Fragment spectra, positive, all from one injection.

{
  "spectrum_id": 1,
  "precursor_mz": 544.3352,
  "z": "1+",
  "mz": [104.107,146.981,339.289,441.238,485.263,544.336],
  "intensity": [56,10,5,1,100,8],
  "ion": ["C5H14NO+","","C21H39O3+","","C25H42O7P+ (C3H9N lost)","C28H51NO7P+ (precursor)"]
}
Likely the lipid LPC 20:4 (C28H50NO7P, [M+H]+). It comes off at 18.7 min.

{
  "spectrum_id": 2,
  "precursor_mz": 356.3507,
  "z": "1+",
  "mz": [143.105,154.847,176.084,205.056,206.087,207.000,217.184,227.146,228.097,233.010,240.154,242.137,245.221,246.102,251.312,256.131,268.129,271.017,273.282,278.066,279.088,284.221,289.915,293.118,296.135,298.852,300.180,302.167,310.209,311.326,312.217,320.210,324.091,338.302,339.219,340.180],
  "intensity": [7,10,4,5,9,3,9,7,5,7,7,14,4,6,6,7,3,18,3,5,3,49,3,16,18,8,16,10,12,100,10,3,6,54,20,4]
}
Best ion formula, uncertain: C22H46NO2+. Much of the strong signal is not assigned to this ion. It comes off at 18.3 min.

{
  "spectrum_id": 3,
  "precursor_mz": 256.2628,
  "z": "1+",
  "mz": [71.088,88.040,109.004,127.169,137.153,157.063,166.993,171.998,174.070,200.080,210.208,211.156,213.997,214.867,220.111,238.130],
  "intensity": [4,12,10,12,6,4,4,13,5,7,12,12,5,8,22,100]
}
Best ion formula, uncertain: C16H34NO+. A better scan would help confirm this. Much of the strong signal is not assigned to this ion. It comes off at 18.6 min.

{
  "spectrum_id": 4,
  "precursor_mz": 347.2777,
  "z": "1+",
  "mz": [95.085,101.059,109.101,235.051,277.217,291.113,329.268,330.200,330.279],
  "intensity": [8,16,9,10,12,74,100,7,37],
  "ion": ["C7H11+","C5H9O2+","C8H13+","","C18H29O2+ (CH10O3 lost)","","C19H37O4+ (H2O lost)","",""]
}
Best ion formula, uncertain: C19H39O5+. This ion alone may not settle the call. It comes off at 18.3 min.

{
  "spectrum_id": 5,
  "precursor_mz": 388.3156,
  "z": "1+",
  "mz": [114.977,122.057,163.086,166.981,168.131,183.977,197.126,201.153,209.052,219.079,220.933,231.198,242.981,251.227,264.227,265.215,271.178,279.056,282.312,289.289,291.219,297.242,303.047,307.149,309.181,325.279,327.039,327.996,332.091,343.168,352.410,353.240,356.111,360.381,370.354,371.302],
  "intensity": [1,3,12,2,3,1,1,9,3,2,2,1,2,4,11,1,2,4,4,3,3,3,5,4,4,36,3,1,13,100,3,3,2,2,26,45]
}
Best ion formula, uncertain: C20H42N3O4+. A better scan would help confirm this. Much of the strong signal is not assigned to this ion. It comes off at 18.4 min.

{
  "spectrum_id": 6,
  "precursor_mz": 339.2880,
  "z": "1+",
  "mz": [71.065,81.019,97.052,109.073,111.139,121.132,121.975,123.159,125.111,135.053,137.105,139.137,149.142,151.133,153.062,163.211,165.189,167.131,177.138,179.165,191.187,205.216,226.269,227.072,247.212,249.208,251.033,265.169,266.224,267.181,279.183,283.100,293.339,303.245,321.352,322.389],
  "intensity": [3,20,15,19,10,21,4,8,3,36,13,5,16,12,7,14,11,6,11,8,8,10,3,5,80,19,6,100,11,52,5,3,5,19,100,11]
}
Composition C21H39O3+; not identified further. A better scan would help confirm this. Much of the strong signal is not assigned to this ion. It comes off at 18.6 min.

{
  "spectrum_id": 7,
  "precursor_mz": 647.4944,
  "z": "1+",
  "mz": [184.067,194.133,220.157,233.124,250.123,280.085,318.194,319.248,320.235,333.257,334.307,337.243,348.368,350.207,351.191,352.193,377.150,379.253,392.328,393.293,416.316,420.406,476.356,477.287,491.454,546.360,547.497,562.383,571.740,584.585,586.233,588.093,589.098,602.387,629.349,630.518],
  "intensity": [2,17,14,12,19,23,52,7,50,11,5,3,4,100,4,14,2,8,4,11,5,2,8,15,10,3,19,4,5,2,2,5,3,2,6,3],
  "ion": ["","","C13H20N2O+•","","C17H16NO+","","","C17H35O5+","","C25H33+","C20H41NNaO+","","","","","","","","","","","","","","","","C35H65NO3+•","","","","","","","","",""]
}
C36H68N2NaO6+; most likely C36H68N2O6 as [M+Na]+. No structure assigned. A better scan would help confirm this. It comes off at 18.4 min.

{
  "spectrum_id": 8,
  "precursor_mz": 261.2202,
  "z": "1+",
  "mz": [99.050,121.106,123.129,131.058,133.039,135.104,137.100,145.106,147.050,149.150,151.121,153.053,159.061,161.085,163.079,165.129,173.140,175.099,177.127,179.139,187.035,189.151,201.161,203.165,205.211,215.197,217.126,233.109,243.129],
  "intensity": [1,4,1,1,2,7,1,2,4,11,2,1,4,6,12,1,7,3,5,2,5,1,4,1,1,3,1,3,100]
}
Composition C18H29O+; not identified further. A better scan would help confirm this. Much of the strong signal is not assigned to this ion. It comes off at 18.5 min.

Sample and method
Organism or sample type: Mus musculus
Acquired on: LTQ Orbitrap Velos
Preparation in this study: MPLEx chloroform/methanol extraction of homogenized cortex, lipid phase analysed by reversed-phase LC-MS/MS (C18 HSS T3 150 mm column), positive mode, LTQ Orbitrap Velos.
Material: brain cortex
Extract: MPLEx chloroform/methanol, lipid phase
Method: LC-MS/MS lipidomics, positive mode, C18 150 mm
Treatment: mock (PBS)
Strain: C57BL/6J
Time: 1 days
Title: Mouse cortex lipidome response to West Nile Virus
